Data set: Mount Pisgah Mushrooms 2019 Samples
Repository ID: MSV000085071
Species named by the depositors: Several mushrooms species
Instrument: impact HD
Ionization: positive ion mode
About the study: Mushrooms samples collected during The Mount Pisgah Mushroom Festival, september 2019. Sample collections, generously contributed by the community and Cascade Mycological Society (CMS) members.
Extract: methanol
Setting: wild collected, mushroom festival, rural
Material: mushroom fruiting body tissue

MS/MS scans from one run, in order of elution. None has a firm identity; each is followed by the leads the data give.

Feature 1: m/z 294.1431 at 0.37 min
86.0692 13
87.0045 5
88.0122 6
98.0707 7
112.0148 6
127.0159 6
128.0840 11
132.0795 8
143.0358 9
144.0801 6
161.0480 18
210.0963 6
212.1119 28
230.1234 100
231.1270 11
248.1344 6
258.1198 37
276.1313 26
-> Losses from the precursor: H2O to 276.1313. By mass alone: 144.0801 C10H10N+, 98.0707 C4H8N3+. Formula: undetermined. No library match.

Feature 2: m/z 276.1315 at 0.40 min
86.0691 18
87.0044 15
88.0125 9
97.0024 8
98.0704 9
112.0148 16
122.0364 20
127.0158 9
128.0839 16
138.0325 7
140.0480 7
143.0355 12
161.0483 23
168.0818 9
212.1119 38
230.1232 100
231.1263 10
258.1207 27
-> Losses from the precursor: H2O to 258.1207. By mass alone: 98.0704 C4H8N3+. Formula: undetermined. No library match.

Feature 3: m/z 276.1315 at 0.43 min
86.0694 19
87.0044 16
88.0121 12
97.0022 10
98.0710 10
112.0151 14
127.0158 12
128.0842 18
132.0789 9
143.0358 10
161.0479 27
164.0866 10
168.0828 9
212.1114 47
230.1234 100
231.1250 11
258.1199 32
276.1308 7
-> Losses from the precursor: H2O to 258.1199. By mass alone: 98.0710 C4H8N3+. Formula: undetermined. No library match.

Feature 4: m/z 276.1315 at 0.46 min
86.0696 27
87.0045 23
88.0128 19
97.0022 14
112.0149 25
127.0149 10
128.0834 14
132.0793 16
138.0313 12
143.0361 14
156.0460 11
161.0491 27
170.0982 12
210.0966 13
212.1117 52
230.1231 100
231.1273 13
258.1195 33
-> Losses from the precursor: H2O to 258.1195. Formula: undetermined. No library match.

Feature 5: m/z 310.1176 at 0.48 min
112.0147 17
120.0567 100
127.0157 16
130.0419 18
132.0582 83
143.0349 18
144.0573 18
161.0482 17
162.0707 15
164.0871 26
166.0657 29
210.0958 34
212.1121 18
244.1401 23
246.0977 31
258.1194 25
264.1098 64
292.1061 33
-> Losses from the precursor: H2O to 292.1061. Formula: undetermined. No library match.

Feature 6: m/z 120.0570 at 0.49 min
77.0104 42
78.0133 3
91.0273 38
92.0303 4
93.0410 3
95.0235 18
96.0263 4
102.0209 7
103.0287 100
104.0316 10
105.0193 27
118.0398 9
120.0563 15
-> By mass alone: 118.0398 C6H4N3+. Formula: undetermined. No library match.

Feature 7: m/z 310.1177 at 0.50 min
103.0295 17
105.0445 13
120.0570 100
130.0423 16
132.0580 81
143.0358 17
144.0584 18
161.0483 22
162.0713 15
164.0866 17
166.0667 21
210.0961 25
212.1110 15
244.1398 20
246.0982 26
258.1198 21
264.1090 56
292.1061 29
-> Losses from the precursor: H2O to 292.1061. By mass alone: 105.0445 C6H5N2+. Formula: undetermined. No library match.

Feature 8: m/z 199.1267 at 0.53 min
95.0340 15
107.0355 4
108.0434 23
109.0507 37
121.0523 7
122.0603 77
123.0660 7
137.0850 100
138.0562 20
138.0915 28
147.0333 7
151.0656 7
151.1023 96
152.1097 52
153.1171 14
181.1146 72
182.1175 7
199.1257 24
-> Losses from the precursor: H2O to 181.1146. Formula: undetermined. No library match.

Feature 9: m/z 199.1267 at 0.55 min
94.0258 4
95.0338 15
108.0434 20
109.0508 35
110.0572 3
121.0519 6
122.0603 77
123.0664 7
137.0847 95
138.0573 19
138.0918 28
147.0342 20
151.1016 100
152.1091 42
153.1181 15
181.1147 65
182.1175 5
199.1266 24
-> Losses from the precursor: H2O to 181.1147. Formula: undetermined. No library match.

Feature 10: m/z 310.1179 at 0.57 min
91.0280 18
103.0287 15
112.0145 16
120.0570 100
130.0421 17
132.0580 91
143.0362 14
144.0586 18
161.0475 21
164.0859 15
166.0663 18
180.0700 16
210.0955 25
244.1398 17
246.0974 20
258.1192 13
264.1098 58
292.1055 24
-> Losses from the precursor: H2O to 292.1055. Formula: undetermined. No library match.

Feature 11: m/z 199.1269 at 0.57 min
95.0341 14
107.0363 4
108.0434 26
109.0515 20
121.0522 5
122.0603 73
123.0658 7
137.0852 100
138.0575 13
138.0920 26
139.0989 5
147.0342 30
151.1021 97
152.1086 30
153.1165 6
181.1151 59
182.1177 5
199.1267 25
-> Losses from the precursor: H2O to 181.1151. Formula: undetermined. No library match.

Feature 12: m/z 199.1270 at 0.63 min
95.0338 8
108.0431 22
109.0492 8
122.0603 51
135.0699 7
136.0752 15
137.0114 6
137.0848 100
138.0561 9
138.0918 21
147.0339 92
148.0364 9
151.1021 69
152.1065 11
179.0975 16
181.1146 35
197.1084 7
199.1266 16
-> Formula: undetermined. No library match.

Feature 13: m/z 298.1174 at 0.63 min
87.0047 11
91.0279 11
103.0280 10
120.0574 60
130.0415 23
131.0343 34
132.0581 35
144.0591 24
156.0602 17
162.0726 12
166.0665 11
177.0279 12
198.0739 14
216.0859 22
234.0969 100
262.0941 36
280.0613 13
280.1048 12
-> Ranked ion formulas (unconfirmed): C9H21N3O6P+ 0.13. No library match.

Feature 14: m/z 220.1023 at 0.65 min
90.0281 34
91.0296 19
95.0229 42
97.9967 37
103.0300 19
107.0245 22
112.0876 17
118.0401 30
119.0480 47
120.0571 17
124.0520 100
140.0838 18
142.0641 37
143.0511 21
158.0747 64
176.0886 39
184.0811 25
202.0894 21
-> Losses from the precursor: 2 H2O to 184.0811. Formula: undetermined. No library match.

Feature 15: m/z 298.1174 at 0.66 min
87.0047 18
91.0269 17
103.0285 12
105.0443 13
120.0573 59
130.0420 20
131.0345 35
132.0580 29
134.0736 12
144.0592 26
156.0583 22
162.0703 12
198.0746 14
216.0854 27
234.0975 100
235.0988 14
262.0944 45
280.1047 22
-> Losses from the precursor: 2 H2O to 262.0944. By mass alone: 105.0443 C6H5N2+. Formula: undetermined. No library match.

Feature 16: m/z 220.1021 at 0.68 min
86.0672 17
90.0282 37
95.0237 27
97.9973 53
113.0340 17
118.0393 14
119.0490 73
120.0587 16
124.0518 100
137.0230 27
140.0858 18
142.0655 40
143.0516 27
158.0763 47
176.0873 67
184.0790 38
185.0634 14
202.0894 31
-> Losses from the precursor: H2O + NH3 to 185.0634. By mass alone: 113.0340 C4H5N2O2+. Formula: undetermined. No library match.

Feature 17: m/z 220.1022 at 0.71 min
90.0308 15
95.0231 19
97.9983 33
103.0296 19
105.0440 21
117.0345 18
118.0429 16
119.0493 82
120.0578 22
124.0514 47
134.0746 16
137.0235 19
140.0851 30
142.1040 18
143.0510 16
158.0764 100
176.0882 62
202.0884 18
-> Formula: undetermined. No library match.

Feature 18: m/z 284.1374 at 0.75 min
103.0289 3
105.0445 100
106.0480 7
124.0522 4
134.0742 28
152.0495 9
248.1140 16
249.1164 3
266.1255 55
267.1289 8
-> Losses from the precursor: H2O to 266.1255. By mass alone: 105.0445 C6H5N2+. Formula: undetermined. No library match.

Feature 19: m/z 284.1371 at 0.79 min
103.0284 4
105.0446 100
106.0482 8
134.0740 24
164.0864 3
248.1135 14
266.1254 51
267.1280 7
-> Losses from the precursor: H2O to 266.1254. By mass alone: 105.0446 C6H5N2+. Ranked ion formulas (unconfirmed): C11H18N5O4+ 0.10. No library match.

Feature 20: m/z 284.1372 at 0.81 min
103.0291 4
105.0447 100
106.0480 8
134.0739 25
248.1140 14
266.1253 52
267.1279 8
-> Losses from the precursor: H2O to 266.1253. By mass alone: 105.0447 C6H5N2+. Formula: undetermined. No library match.

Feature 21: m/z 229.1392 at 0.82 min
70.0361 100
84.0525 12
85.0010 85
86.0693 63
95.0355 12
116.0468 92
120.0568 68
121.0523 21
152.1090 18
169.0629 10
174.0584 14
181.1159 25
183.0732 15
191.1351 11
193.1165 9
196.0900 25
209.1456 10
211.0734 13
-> Formula: undetermined. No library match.

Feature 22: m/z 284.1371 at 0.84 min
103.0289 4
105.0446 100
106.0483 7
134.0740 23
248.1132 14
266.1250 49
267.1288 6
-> Losses from the precursor: H2O to 266.1250. By mass alone: 105.0446 C6H5N2+. Ranked ion formulas (unconfirmed): C11H18N5O4+ 0.46. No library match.

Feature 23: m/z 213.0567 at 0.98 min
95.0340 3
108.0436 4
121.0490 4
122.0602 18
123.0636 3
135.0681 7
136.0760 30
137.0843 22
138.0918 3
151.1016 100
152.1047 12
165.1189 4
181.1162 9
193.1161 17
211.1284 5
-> By mass alone: 136.0760 C8H10NO+. Often a marker: 136.0760 (tyrosine immonium); isomers are possible. Formula: undetermined. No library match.

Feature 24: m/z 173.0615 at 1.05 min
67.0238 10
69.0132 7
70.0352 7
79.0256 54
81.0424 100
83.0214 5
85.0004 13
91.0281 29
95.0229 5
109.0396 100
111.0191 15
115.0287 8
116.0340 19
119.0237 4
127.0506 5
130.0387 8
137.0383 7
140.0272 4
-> Formula: undetermined. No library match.

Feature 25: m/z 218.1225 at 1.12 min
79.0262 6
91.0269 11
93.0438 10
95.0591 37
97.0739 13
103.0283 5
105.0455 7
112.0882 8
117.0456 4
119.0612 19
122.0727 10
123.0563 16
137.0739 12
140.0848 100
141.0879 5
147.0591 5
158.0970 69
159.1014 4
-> Formula: undetermined. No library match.
